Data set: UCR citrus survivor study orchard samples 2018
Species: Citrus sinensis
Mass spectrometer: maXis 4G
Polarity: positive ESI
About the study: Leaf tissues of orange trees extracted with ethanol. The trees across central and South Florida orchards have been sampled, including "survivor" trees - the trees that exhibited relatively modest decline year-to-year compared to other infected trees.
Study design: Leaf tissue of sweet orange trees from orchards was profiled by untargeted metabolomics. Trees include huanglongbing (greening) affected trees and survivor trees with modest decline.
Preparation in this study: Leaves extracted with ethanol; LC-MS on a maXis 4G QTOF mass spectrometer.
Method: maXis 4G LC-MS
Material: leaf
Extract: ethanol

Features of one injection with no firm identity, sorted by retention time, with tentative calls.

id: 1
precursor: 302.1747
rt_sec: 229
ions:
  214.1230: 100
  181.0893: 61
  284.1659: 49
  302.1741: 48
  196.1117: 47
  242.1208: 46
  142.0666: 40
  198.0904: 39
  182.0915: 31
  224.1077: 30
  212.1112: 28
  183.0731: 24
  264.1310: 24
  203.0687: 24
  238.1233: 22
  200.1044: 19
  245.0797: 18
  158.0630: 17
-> Best ion formula, uncertain: C18H24NO3+.

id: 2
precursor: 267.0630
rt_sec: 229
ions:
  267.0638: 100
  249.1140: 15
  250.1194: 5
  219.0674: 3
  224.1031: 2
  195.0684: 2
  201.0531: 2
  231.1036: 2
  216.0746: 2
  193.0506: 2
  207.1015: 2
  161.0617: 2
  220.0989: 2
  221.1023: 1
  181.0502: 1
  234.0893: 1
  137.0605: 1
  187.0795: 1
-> Ion formula C14H12NaO4+; adduct and structure open. Another ion of the same compound would help confirm this.

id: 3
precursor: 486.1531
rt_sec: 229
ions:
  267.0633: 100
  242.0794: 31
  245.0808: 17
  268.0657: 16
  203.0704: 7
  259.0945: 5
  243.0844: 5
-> Best ion formula, uncertain: C26H25NNaO7+. (p = 0.50).
Peaks: 267.0633 C14H12NaO4+ | 259.0945 C13H16NaO4+ | 245.0808 C14H13O4+ | 242.0794 C12H13NNaO3+ | 203.0704 C12H11O3+

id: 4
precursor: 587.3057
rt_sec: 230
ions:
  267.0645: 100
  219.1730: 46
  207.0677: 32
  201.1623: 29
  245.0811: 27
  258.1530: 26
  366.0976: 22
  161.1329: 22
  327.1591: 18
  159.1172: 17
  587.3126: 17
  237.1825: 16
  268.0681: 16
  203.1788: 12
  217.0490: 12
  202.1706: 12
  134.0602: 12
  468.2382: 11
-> Best ion formula, uncertain: C29H47O12+. A better scan would help confirm this.

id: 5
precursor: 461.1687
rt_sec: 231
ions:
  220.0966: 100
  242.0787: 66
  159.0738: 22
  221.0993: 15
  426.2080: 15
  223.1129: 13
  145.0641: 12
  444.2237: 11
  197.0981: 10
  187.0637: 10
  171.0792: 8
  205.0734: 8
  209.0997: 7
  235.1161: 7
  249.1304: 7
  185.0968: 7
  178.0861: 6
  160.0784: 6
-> Best ion formula, uncertain: C24H26N2NaO6+. (p = 0.58).
Peaks: 242.0787 C12H13NNaO3+ | 220.0966 C12H14NO3+ | 205.0734 C12H10N2Na+ | 185.0968 C13H13O+ | 178.0861 C10H12NO2+ | 159.0738 C4H12N2NaO3+ | 145.0641 C10H9O+

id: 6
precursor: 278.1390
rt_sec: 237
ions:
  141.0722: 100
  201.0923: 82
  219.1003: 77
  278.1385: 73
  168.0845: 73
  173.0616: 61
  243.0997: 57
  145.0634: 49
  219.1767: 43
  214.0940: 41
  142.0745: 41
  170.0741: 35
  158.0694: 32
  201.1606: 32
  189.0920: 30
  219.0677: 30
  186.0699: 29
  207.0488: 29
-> Best ion formula, uncertain: C15H20NO4+. Much of the strong signal is not assigned to this ion.

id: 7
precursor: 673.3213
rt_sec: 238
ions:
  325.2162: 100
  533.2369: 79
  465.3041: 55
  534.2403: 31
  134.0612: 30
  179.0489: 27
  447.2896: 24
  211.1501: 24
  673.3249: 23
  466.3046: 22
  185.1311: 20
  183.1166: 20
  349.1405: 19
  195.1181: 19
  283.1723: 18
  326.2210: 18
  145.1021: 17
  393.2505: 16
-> Unassigned.

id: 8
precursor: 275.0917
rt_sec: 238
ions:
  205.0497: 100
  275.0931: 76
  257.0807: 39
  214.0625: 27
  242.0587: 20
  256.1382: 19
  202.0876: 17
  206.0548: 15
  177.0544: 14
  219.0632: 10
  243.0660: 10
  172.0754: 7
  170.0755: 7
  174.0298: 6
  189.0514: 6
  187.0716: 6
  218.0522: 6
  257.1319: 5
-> Losses from the precursor: H2O to 257.0807. Tentative formulas, best first: C15H15O5+ (42% of fragment height). Top candidate: [M+H]+ of C15H14O5. Assuming C15H15O5+: fragment formulas: 257.0807 C15H13O4+, 243.0660 C14H11O4+, 205.0497 C11H9O4+, 177.0544 C10H9O3+. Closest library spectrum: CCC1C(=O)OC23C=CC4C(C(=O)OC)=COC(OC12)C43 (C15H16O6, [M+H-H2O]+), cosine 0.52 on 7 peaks; too weak to name it.

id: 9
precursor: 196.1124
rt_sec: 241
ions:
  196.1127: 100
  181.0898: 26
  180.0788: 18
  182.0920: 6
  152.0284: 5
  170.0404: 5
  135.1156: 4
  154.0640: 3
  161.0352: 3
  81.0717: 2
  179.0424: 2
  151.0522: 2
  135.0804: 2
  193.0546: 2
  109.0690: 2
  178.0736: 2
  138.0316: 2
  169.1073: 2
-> Ion formula C14H14N+; adduct and structure open. A better scan would help confirm this.

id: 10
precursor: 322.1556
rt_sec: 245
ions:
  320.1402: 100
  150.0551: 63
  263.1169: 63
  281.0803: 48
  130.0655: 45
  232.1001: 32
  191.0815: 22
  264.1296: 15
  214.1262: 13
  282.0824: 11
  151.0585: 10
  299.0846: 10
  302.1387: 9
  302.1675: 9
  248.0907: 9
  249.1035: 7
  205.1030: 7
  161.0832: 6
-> Ion C19H20N3O2+, likely [M+H]+ of C19H19N3O2; structure open. (p = 0.84).
Peaks: 263.1169 C17H15N2O+ (loss of C2H5NO) | 232.1001 C16H12N2+• | 191.0815 C10H11N2O2+ | 150.0551 C8H8NO2+ | 130.0655 C9H8N+

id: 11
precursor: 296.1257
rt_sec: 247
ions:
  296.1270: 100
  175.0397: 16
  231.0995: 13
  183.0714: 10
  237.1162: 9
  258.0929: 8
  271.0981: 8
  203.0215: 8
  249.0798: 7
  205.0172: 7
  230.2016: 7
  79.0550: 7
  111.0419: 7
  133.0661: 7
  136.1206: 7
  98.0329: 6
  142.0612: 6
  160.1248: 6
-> Ion formula C16H19NNaO3+; adduct and structure open. Another ion of the same compound would help confirm this.

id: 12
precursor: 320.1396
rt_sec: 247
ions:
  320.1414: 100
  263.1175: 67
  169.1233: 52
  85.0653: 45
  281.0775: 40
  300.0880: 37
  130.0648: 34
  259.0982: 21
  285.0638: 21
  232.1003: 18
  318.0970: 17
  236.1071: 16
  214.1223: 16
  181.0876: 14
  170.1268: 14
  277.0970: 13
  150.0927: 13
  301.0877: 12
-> Low-mass fragments fit 130.0648 C9H8N+, 85.0653 C5H9O+.

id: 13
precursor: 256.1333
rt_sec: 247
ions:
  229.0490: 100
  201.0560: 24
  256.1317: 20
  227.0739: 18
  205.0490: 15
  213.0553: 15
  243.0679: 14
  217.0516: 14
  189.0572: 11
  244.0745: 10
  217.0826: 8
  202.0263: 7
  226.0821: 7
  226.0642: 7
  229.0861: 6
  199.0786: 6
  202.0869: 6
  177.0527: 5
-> Likely calcium adduct ion: CaC10H22N3O2+. (p = 0.67)

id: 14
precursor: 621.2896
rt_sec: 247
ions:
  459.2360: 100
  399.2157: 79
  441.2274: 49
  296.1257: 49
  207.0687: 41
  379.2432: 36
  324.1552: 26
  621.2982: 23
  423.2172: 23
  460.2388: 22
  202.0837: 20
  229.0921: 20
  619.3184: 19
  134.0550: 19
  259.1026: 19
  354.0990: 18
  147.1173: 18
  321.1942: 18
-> Best ion formula, uncertain: C32H45O12+. A better scan would help confirm this.

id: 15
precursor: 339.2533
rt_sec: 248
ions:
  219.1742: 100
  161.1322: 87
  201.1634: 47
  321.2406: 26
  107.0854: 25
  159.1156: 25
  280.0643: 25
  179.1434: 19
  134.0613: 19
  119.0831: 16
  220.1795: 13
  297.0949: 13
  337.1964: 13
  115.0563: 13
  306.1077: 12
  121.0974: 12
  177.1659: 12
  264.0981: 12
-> Ion C20H35O4+, likely [M+H]+ of C20H34O4; structure open.

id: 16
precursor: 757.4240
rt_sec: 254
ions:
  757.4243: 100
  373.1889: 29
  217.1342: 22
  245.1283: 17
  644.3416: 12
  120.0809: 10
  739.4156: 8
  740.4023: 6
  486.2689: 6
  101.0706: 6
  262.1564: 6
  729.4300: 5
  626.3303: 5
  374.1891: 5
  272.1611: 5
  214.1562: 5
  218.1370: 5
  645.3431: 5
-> Ion C37H57N8O9+, likely [M+H]+ of C37H56N8O9; structure open. A better scan would help confirm this. (p = 0.79).
Peaks: 757.4243 precursor | 739.4156 C37H55N8O8+ (loss of H2O) | 729.4300 C36H57N8O8+ (loss of CO) | 486.2689 C24H40NO9+ | 373.1889 C20H21N8+ | 262.1564 C16H22O3+• | 245.1283 C14H17N2O2+ | 217.1342 C13H17N2O+ | 120.0809 C8H10N+ | 101.0706 C4H9N2O+

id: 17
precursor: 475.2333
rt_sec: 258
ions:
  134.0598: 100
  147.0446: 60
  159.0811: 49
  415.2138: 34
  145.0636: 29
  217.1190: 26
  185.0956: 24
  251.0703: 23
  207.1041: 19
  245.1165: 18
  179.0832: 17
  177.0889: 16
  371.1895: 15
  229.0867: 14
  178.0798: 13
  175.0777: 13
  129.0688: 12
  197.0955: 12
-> Best ion formula, uncertain: C26H35O8+. A better scan would help confirm this.

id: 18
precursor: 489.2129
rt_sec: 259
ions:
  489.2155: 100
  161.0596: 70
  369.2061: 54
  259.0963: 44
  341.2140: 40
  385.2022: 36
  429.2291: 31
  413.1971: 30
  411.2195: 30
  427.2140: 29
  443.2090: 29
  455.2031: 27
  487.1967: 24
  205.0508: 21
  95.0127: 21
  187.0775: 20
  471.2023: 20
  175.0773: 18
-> Losses from the precursor: H2O to 471.2023. Low-mass fragments fit 95.0127 C5H3O2+.

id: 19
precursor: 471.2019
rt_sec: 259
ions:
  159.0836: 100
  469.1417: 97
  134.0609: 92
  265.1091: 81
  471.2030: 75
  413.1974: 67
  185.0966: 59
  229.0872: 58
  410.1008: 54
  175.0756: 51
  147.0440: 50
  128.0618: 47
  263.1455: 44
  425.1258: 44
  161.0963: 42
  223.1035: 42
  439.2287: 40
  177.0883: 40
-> Best ion formula, uncertain: C26H31O8+.

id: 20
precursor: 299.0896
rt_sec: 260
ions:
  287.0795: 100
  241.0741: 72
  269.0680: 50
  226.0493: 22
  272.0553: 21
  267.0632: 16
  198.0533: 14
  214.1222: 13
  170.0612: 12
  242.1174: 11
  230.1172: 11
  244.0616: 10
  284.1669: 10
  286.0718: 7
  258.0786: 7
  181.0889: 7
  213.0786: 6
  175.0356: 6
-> Likely calcium adduct ion: CaC9H20N2O5Na+. (p = 0.57)

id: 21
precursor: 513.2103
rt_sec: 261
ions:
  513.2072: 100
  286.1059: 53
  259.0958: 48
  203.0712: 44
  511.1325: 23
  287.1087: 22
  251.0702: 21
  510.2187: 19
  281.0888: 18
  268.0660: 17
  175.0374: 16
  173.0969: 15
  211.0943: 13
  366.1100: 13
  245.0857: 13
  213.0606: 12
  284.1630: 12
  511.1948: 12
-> Best ion formula, uncertain: C26H34NaO9+.

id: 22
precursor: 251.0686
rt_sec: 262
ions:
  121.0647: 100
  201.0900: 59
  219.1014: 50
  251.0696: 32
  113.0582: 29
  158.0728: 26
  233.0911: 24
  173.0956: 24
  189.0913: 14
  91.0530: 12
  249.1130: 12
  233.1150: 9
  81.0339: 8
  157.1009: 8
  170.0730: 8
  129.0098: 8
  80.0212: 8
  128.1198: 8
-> Low-mass fragments fit 121.0647 C8H9O+, 81.0339 C5H5O+.

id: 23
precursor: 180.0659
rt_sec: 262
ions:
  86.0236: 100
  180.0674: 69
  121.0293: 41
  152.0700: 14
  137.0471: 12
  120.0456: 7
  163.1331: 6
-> Losses from the precursor: CO to 152.0700. Low-mass fragments fit 86.0236 C3H4NO2+.

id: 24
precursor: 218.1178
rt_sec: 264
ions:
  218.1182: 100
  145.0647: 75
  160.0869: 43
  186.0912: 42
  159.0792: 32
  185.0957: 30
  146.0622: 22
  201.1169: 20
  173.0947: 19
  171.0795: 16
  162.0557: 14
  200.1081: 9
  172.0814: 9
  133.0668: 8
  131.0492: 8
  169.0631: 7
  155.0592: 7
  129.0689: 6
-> Ion formula C13H16NO2+; adduct and structure open. A better scan would help confirm this.

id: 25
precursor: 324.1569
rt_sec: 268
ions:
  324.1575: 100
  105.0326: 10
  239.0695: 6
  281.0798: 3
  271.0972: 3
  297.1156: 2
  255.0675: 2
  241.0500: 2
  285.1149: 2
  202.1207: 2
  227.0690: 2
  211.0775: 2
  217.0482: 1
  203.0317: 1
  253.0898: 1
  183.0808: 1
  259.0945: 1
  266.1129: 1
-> Best ion formula, uncertain: C18H23NNaO3+. Another ion of the same compound would help confirm this.
